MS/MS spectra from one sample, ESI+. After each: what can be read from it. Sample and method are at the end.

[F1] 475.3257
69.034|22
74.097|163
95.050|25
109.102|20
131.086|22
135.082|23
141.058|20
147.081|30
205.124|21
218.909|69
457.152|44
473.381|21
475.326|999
C24H44N4NaO4+; most likely C24H44N4O4 as [M+Na]+. No structure assigned. This ion alone may not settle the call. Observed at 240 s.

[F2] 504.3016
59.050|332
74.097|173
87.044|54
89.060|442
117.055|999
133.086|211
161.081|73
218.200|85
[M+NH4]+ of C21H42O12, probably COC(=O)COCCOCCOCCOCCOCCOCCOCCOCCOCCO. Likely class: Carboxylic acids and derivatives. Observed at 243 s.
Candidates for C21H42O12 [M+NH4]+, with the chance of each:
  COC(=O)COCCOCCOCCOCCOCCOCCOCCOCCOCCO, p=0.77
  something else, p=0.23

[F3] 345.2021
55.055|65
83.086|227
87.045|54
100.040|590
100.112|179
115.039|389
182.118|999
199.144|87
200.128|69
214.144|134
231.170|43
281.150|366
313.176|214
Fragments: 281.150 C14H21N2O4+, 182.118 C10H16NO2+, 115.039 C5H7O3+, 100.040 C4H6NO2+. [M+H]+ of C16H28N2O6, probably COC(=O)CCC(=O)NCCCCCCNC(=O)CCC(=O)OC. Observed at 246 s.
Candidates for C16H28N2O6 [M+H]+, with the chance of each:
  COC(=O)CCC(=O)NCCCCCCNC(=O)CCC(=O)OC, p=0.70
  something else, p=0.30

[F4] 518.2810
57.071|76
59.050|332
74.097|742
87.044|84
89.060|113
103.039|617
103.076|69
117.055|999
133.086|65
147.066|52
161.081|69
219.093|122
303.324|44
Tentative composition C21H44NO13+. This spectrum alone may not be enough to confirm it. Observed at 252 s.

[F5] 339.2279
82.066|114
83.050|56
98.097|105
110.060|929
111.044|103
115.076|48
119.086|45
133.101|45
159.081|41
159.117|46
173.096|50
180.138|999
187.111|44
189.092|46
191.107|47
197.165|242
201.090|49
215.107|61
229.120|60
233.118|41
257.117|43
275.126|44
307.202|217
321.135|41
C18H31N2O4+; most likely C18H30N2O4 as [M+H]+. No structure assigned. Observed at 268 s.

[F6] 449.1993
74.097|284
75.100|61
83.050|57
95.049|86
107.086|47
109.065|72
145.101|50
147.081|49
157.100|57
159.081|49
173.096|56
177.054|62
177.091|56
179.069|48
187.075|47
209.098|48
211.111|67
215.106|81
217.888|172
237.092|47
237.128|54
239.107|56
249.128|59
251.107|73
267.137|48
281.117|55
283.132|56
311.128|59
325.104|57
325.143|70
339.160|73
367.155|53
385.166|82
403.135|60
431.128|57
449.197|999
Low-mass fragments fit 173.096 C12H13O+, 109.065 C7H9O+, 95.049 C6H7O+, 83.050 C5H7O+, 74.097 C4H12N+. Observed at 270 s.

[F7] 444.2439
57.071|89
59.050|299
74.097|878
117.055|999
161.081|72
Tentative formulas, best first: C18H38NO11+ (score 0.69, explains 58%). If C18H38NO11+: assigned ions: 117.055 C5H9O3+, 59.050 C3H7O+. Observed at 270 s.

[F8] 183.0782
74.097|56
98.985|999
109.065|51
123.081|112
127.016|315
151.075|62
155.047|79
[M+H]+ of C6H15O4P; best candidate, uncertain: Triethyl phosphate, CCOP(=O)(OCC)OCC. This spectrum alone may not be enough to confirm it. Observed at 274 s.
Candidates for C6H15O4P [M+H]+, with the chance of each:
  Triethyl phosphate, CCOP(=O)(OCC)OCC, p=0.66
  something else, p=0.34

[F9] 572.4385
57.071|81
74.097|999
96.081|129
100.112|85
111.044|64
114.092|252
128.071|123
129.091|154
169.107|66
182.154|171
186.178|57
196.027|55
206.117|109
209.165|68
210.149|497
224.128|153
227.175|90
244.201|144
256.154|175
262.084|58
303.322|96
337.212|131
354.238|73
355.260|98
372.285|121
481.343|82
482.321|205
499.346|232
Low-mass fragments fit 129.091 C7H13O2+, 128.071 C6H10NO2+, 114.092 C6H12NO+, 96.081 C6H10N+, 74.097 C4H12N+. Observed at 283 s.

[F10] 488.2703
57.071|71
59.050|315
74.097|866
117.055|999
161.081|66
Tentative composition C20H42NO12+. Observed at 283 s.

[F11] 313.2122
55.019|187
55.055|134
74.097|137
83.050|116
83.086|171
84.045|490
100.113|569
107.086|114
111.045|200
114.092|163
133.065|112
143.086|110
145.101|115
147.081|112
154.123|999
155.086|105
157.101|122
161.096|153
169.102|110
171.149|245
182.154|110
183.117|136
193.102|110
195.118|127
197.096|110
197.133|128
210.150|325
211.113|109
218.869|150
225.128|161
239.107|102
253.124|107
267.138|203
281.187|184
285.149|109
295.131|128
Fragment formulas: 210.150 C12H20NO2+, 171.149 C9H19N2O+, 154.123 C9H16NO+, 111.045 C6H7O2+, 100.113 C6H14N+, 84.045 C4H6NO+. C16H29N2O4+; most likely C16H28N2O4 as [M+H]+. No structure assigned. Observed at 286 s.

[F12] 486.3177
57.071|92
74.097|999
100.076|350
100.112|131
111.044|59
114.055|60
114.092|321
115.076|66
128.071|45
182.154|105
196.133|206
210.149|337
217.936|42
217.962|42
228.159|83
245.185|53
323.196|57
Fragments: 100.076 C5H10NO+, 74.097 C4H12N+. Tentatively O=C(O)CCCCCNC(=O)CCCCCNC(=O)CCCCCNC(=O)CCCCC(=O)O or a related isomer (C24H43N3O7, [M+H]+). Observed at 288 s.
Candidates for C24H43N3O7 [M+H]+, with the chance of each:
  O=C(O)CCCCCNC(=O)CCCCCNC(=O)CCCCCNC(=O)CCCCC(=O)O, p=0.14
  something else, p=0.86

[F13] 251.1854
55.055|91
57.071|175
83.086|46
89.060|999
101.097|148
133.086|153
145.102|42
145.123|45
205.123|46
[M+H]+ of C12H26O5; best candidate, uncertain: Tetraethyleneglycol monobutyl ether, CCCCOCCOCCOCCOCCO. Likely class: Organooxygen compounds. Observed at 288 s.
Candidates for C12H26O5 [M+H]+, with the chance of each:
  Tetraethyleneglycol monobutyl ether, CCCCOCCOCCOCCOCCO, p=0.68
  something else, p=0.32

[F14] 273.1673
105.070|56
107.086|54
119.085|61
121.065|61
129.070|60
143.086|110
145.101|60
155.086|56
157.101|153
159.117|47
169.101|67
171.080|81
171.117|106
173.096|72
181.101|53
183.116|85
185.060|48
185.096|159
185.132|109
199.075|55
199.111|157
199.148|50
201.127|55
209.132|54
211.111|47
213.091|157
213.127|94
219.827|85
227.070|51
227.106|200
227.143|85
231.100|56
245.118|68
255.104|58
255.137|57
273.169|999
The ion is C12H26NaO5+. This ion alone may not settle the call. Observed at 288 s.

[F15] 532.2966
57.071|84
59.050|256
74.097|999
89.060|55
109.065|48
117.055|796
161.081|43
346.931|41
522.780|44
Peaks explained: 117.055 C5H9O3+, 89.060 C4H9O2+, 59.050 C3H7O+, 57.071 C4H9+. Tentative composition C22H46NO13+. Likely class: Carboxylic acids and derivatives. Observed at 294 s.

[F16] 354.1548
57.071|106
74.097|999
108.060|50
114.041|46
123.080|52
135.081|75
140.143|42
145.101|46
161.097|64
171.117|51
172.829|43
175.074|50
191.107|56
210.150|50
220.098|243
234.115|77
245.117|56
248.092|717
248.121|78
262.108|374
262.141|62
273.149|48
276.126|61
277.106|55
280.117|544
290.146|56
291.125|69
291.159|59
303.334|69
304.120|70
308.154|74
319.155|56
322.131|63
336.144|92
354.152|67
Peaks explained: 336.144 C17H22NO6+, 262.108 C14H16NO4+, 248.092 C13H14NO4+, 220.098 C12H14NO3+, 74.097 C4H12N+, 57.071 C4H9+. C17H24NO7+; most likely C17H23NO7 as [M+H]+. No structure assigned. Observed at 300 s.

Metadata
Source given for the study: environmental samples
Instrument: Q Exactive HF
Preparation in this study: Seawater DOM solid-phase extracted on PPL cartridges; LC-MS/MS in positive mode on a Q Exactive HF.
This injection: material: seawater dissolved organic matter; extract: PPL solid-phase extraction; method: LC-MS/MS positive mode, Q Exactive HF; setting: incubation experiment E3
Study: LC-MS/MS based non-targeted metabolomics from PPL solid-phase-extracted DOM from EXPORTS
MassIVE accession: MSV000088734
